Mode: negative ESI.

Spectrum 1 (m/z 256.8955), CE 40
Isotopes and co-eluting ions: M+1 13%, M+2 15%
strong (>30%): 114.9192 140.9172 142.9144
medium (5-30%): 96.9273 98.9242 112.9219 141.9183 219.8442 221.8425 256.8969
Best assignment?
Likely inorganic or metal-containing ion. Estimated probability 0.80. RT 7.7 min.

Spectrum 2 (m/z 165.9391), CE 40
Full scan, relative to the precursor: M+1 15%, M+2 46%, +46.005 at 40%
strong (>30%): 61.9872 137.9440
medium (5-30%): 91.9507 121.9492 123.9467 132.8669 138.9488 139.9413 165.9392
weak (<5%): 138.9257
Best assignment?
Likely inorganic or metal-containing ion. Estimated probability 0.80. RT 7.7 min.

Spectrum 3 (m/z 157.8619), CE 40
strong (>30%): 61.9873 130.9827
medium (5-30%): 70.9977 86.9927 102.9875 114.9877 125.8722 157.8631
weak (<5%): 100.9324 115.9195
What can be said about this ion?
Likely inorganic or metal-containing ion. This scan alone may not settle the call. Estimated probability 0.78. The spectrum may be mixed. RT 7.7 min.

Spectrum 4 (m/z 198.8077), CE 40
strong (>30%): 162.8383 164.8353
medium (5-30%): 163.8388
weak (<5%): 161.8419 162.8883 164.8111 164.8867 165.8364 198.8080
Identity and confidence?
Likely inorganic or metal-containing ion. Estimated probability 0.80. RT 7.7 min.

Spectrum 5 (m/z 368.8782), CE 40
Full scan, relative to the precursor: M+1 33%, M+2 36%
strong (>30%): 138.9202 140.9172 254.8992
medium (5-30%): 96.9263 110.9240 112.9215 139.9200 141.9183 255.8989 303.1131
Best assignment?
Likely inorganic or metal-containing ion. Estimated probability 0.80. RT 7.7 min.

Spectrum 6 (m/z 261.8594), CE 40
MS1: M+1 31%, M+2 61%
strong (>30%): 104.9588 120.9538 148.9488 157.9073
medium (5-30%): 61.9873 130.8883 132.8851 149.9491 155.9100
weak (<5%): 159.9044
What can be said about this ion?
Likely inorganic or metal-containing ion. Estimated probability 0.80. RT 7.7 min.

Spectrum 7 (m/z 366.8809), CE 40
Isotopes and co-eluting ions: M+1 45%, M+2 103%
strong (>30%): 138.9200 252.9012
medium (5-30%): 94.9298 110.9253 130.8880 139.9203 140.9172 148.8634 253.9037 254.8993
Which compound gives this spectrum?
Likely inorganic or metal-containing ion. Estimated probability 0.80. RT 7.7 min.

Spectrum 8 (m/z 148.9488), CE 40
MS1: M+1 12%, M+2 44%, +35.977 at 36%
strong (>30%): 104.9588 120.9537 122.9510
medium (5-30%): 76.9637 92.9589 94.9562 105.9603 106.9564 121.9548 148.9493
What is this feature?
Likely inorganic or metal-containing ion. Estimated probability 0.80. RT 7.7 min.

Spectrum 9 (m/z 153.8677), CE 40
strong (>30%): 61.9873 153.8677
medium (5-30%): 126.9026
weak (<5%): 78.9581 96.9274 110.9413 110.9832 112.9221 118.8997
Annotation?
Likely inorganic or metal-containing ion. Estimated probability 0.80. RT 7.7 min.

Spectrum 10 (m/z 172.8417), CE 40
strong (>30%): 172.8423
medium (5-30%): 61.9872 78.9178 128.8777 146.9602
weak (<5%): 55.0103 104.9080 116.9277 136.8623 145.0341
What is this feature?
Likely inorganic or metal-containing ion. Estimated probability 0.80. RT 7.7 min.

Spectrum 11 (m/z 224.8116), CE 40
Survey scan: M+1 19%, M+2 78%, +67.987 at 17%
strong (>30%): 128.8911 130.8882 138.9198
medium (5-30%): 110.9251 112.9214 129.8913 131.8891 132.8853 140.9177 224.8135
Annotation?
Likely inorganic or metal-containing ion. Estimated probability 0.80. RT 7.7 min.

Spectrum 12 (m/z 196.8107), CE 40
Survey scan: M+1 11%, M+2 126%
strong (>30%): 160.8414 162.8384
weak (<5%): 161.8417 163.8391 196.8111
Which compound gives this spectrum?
Likely inorganic or metal-containing ion. Estimated probability 0.80. RT 7.7 min.

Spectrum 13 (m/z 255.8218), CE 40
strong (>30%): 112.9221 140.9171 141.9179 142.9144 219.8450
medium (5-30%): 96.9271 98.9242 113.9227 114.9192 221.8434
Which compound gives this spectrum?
Likely inorganic or metal-containing ion. Estimated probability 0.80. The spectrum may be mixed. RT 7.7 min.

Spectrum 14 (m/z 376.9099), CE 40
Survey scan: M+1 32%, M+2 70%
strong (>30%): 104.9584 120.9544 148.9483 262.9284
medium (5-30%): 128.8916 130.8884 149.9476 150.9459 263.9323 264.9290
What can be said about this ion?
Likely inorganic or metal-containing ion. Estimated probability 0.80. RT 7.7 min.

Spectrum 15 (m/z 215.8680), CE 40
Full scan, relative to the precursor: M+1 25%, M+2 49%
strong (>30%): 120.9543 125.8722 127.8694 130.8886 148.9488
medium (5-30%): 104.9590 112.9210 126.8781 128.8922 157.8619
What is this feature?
Likely inorganic or metal-containing ion. Estimated probability 0.80. RT 7.7 min.

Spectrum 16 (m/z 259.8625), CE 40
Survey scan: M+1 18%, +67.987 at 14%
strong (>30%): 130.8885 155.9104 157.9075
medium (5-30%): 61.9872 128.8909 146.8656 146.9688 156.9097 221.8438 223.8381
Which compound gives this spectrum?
Likely inorganic or metal-containing ion. Estimated probability 0.80. RT 7.7 min.

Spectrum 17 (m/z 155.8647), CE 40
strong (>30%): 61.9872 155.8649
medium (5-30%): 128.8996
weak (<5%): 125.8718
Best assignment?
Likely inorganic or metal-containing ion. Estimated probability 0.80. The spectrum may be mixed. RT 7.7 min.

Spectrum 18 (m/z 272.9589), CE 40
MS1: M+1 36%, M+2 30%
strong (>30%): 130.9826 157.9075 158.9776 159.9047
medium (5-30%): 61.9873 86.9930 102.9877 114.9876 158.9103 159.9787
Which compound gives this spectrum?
Likely inorganic or metal-containing ion. Estimated probability 0.80. RT 7.7 min.

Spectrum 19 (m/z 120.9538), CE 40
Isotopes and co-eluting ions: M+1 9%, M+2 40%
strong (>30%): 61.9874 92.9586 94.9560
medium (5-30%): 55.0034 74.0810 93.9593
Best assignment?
Likely inorganic or metal-containing ion. Estimated probability 0.80. RT 7.7 min.

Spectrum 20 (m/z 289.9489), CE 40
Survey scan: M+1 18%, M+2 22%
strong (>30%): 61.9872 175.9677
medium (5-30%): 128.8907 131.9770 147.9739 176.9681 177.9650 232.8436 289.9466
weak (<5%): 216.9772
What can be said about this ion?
Likely inorganic or metal-containing ion. Estimated probability 0.80. RT 7.7 min.

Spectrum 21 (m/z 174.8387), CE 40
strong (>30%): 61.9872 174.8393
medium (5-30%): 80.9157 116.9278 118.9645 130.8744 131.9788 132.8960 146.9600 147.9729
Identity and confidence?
Likely inorganic or metal-containing ion. Estimated probability 0.80. RT 7.7 min.

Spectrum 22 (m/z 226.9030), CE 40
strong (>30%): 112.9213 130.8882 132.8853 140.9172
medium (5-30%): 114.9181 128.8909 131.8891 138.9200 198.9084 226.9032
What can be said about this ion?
Likely inorganic or metal-containing ion. Estimated probability 0.80. The spectrum may be mixed. RT 7.7 min.

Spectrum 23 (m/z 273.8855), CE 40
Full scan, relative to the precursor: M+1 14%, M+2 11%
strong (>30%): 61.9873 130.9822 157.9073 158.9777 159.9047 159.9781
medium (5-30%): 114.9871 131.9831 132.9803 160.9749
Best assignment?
Likely inorganic or metal-containing ion. Estimated probability 0.80. RT 7.7 min.

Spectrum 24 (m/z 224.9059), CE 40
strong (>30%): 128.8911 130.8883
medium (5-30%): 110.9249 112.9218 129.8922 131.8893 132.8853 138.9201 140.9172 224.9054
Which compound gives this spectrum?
Likely inorganic or metal-containing ion. Estimated probability 0.80. The spectrum may be mixed. RT 7.7 min.

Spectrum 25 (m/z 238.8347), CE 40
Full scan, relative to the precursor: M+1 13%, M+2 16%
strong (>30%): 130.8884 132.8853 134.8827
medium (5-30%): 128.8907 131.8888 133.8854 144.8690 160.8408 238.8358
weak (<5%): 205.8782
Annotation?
Likely inorganic or metal-containing ion. Estimated probability 0.80. RT 7.7 min.

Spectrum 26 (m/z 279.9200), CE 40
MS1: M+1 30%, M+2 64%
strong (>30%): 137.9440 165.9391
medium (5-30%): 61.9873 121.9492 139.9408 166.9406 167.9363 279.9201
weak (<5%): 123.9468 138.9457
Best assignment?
Likely inorganic or metal-containing ion. Estimated probability 0.80. RT 7.7 min.

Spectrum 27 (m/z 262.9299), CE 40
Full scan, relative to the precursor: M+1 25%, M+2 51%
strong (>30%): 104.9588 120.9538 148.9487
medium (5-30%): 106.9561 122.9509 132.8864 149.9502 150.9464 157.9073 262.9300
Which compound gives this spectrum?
Likely inorganic or metal-containing ion. Estimated probability 0.80. RT 7.7 min.

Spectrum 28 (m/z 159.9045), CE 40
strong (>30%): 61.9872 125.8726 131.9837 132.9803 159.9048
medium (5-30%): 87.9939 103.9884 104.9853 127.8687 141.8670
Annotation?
Likely inorganic or metal-containing ion. Estimated probability 0.80. The spectrum may be mixed. RT 7.7 min.

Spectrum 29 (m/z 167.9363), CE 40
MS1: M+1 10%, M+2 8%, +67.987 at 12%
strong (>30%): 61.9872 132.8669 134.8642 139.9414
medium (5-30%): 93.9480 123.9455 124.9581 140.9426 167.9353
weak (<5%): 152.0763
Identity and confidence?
Likely inorganic or metal-containing ion. Estimated probability 0.80. RT 7.7 min.

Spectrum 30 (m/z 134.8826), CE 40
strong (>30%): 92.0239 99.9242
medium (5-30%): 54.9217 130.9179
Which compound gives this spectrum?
Likely inorganic or metal-containing ion. Estimated probability 0.65. The spectrum may be mixed. RT 7.7 min.

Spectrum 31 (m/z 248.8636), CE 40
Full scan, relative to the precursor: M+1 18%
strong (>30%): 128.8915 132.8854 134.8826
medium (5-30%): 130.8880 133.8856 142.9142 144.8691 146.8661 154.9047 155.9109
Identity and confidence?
Likely inorganic or metal-containing ion. Estimated probability 0.80. RT 7.7 min.

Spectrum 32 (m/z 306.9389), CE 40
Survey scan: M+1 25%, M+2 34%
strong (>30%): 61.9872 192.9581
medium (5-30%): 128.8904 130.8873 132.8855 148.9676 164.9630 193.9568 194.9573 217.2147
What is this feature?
Likely inorganic or metal-containing ion. Estimated probability 0.80. RT 7.7 min.

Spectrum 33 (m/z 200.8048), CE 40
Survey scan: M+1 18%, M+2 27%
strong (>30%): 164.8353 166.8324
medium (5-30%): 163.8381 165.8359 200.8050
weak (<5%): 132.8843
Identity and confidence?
Likely inorganic or metal-containing ion. Estimated probability 0.80. RT 7.7 min.

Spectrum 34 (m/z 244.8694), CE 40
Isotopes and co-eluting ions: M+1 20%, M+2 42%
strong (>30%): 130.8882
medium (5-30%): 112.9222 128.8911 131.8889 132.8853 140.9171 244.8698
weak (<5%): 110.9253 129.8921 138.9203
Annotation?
Likely inorganic or metal-containing ion. Estimated probability 0.80. RT 7.7 min.

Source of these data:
Organism: Homo sapiens
Instrument: Thermo Q Exactive HF-X Orbitrap
Sample metadata: genotype: ESRP1 knockdown (shRNA); material: gastric cancer cells; method: negative ion mode; strain: SNU-668 Erastin-resistant; chromatography: Reversed phase; ACQUITY UPLC HSS T3 (100 x 2.1 mm, 1.8 µm); sample source: siESRP1_5
Project: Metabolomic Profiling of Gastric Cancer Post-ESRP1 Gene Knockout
